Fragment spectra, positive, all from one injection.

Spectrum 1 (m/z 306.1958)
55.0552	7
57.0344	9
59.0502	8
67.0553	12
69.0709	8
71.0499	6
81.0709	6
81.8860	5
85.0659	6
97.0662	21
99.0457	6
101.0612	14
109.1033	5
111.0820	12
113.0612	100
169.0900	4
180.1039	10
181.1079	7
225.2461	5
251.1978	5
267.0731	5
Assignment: Fragments with one fitting formula: 85.0659 C5H9O+, 81.0709 C6H9+, 71.0499 C4H7O+, 69.0709 C5H9+, 67.0553 C5H7+, 59.0502 C3H7O+, 57.0344 C3H5O+, 55.0552 C4H7+. tR 323 s.

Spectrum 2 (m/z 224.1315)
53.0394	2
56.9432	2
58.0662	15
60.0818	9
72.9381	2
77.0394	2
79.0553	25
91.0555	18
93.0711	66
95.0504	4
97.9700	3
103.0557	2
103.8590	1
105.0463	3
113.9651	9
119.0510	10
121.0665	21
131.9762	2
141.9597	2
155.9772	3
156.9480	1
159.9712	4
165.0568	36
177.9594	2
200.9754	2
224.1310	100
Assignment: Precursor loses C3H9N to 165.0568. Fragments with one fitting formula: 60.0818 C3H10N+, 58.0662 C3H8N+. tR 323 s.

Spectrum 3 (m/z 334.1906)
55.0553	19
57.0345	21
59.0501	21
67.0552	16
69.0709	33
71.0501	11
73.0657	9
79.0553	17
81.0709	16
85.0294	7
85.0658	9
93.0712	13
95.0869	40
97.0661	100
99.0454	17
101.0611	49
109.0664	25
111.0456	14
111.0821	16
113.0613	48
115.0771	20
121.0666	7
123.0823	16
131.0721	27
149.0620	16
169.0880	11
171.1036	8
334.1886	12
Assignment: Fragments with one fitting formula: 85.0658 C5H9O+, 85.0294 C4H5O2+, 81.0709 C6H9+, 79.0553 C6H7+, 73.0657 C4H9O+, 71.0501 C4H7O+, 69.0709 C5H9+, 67.0552 C5H7+, 59.0501 C3H7O+, 57.0345 C3H5O+, 55.0553 C4H7+. tR 331 s.

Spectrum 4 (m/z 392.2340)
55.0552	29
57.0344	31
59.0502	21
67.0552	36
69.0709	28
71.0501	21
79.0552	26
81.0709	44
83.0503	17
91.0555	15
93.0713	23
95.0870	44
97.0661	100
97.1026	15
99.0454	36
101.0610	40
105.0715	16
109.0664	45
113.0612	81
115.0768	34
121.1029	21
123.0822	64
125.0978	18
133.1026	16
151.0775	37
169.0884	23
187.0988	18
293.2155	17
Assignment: Fragments with one fitting formula: 83.0503 C5H7O+, 81.0709 C6H9+, 79.0552 C6H7+, 71.0501 C4H7O+, 69.0709 C5H9+, 67.0552 C5H7+, 59.0502 C3H7O+, 57.0344 C3H5O+, 55.0552 C4H7+. tR 323 s.

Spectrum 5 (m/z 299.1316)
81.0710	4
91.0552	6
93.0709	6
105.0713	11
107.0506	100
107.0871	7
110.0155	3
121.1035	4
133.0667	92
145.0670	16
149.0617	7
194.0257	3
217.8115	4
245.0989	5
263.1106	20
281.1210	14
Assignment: Precursor loses H2O to 281.1210, 2 H2O to 263.1106. Fragments with one fitting formula: 93.0709 C7H9+, 91.0552 C7H7+. tR 324 s.

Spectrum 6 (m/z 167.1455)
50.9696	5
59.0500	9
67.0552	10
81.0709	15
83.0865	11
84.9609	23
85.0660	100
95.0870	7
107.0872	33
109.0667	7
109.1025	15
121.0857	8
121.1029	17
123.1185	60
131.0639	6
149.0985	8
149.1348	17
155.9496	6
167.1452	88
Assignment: Precursor loses H2O to 149.1348, C2H6O to 121.1029. Fragments with one fitting formula: 85.0660 C5H9O+, 83.0865 C6H11+, 81.0709 C6H9+, 67.0552 C5H7+, 59.0500 C3H7O+. tR 345 s.

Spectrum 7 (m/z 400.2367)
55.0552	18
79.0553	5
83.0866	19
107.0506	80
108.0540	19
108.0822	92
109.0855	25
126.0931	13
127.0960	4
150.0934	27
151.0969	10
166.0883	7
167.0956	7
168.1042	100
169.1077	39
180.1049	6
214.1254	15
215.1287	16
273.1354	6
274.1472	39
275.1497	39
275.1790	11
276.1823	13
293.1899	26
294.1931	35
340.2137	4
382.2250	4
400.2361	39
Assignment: Fragments with one fitting formula: 83.0866 C6H11+, 55.0552 C4H7+. tR 342 s.

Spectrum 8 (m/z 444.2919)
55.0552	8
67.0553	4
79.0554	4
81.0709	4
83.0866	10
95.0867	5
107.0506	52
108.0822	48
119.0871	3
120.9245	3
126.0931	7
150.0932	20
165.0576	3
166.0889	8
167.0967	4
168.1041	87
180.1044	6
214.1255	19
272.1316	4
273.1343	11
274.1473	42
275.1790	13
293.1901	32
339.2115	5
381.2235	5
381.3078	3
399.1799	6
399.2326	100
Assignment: Precursor loses C2H7N to 399.2326. Fragments with one fitting formula: 95.0867 C7H11+, 83.0866 C6H11+, 55.0552 C4H7+. tR 344 s.

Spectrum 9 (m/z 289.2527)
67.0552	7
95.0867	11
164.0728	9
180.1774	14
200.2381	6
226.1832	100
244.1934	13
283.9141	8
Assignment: Precursor loses C2H7N to 244.1934. Fragments with one fitting formula: 95.0867 C7H11+, 67.0552 C5H7+. tR 335 s.

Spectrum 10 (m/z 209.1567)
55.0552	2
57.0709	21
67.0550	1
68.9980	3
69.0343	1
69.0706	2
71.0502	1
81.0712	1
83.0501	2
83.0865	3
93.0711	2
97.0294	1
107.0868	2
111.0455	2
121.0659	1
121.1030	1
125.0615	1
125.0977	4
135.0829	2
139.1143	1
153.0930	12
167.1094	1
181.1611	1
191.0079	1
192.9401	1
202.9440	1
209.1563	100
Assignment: Precursor loses C4H8 to 153.0930. Fragments with one fitting formula: 93.0711 C7H9+. tR 336 s.

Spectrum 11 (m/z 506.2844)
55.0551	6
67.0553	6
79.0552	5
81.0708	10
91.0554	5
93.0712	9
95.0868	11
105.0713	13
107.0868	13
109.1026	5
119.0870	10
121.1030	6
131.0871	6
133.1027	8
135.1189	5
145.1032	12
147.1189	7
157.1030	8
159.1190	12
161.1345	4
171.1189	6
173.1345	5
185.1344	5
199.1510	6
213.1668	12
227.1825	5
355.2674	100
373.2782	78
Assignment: Fragments with one fitting formula: 91.0554 C7H7+, 81.0708 C6H9+, 67.0553 C5H7+, 55.0551 C4H7+. tR 339 s.

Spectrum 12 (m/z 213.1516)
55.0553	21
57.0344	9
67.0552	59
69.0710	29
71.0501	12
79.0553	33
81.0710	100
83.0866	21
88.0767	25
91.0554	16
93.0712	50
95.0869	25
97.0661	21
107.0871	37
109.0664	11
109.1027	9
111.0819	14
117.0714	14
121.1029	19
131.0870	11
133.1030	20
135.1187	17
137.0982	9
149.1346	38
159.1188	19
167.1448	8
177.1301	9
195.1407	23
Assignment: Precursor loses H2O to 195.1407, 3 H2O to 159.1188, CH2O2 + H2O to 149.1346. Fragments with one fitting formula: 81.0710 C6H9+, 79.0553 C6H7+, 69.0710 C5H9+. tR 343 s.

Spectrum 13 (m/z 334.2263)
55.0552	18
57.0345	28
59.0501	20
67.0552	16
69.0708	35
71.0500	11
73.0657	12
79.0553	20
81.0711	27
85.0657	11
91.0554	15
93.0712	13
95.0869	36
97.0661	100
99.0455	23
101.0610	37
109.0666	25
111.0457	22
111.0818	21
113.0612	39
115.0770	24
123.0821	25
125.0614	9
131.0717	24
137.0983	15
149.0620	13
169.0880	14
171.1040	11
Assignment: Fragments with one fitting formula: 91.0554 C7H7+, 85.0657 C5H9O+, 81.0711 C6H9+, 79.0553 C6H7+, 73.0657 C4H9O+, 71.0500 C4H7O+, 69.0708 C5H9+, 67.0552 C5H7+, 59.0501 C3H7O+, 57.0345 C3H5O+, 55.0552 C4H7+. tR 326 s.

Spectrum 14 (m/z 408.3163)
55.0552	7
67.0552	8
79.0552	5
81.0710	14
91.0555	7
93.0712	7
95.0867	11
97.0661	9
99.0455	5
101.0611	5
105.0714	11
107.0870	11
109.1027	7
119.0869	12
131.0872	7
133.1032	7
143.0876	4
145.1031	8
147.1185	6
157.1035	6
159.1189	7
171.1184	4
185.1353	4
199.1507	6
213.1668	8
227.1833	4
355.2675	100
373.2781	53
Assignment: Precursor loses H2O + NH3 to 373.2781. Fragments with one fitting formula: 95.0867 C7H11+, 81.0710 C6H9+, 79.0552 C6H7+, 67.0552 C5H7+, 55.0552 C4H7+. tR 340 s.

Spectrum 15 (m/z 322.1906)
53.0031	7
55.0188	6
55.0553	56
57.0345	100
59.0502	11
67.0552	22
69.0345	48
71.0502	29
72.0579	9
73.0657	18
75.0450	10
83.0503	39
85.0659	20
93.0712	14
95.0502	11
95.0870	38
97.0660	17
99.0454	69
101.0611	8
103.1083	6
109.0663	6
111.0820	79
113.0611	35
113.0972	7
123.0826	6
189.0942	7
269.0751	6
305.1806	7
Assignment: Fragments with one fitting formula: 113.0972 C7H13O+, 97.0660 C6H9O+, 95.0502 C6H7O+, 85.0659 C5H9O+, 83.0503 C5H7O+, 75.0450 C3H7O2+, 73.0657 C4H9O+, 71.0502 C4H7O+, 69.0345 C4H5O+, 67.0552 C5H7+, 59.0502 C3H7O+, 57.0345 C3H5O+, 55.0553 C4H7+, 55.0188 C3H3O+. tR 340 s.

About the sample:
Species: Mus musculus
Acquired on: Q Exactive
Study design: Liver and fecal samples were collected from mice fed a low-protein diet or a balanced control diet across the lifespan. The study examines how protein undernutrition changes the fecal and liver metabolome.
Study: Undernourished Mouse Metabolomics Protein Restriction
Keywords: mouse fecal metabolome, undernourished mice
